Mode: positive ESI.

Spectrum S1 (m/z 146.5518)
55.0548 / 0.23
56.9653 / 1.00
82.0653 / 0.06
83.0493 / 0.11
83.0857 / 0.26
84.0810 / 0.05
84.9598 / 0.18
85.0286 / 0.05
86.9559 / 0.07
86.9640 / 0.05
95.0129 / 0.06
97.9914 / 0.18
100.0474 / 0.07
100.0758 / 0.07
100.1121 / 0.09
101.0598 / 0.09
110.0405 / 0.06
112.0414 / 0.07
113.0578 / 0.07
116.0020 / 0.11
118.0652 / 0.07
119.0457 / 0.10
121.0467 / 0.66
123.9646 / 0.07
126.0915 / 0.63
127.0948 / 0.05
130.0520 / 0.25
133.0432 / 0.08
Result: Not annotated. Eluted at 1.6 min.

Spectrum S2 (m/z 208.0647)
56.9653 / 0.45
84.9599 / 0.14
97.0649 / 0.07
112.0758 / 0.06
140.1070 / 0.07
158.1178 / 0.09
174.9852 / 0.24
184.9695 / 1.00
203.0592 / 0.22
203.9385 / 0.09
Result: Small ions: 112.0758 C6H10NO+, 97.0649 C6H9O+. Eluted at 1.9 min.

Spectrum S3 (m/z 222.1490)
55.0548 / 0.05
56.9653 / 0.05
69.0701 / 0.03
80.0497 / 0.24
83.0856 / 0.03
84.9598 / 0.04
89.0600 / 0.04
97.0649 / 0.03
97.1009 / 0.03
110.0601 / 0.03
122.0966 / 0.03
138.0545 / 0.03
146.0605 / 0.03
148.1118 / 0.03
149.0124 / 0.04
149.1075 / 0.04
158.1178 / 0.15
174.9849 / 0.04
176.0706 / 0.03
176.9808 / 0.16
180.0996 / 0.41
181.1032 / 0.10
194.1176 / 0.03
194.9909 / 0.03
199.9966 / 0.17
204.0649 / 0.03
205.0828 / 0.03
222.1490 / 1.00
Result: Best ion formula, uncertain: C13H20NO2+. Eluted at 1.9 min.

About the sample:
Source: Homo sapiens
MS platform: Q Exactive
Study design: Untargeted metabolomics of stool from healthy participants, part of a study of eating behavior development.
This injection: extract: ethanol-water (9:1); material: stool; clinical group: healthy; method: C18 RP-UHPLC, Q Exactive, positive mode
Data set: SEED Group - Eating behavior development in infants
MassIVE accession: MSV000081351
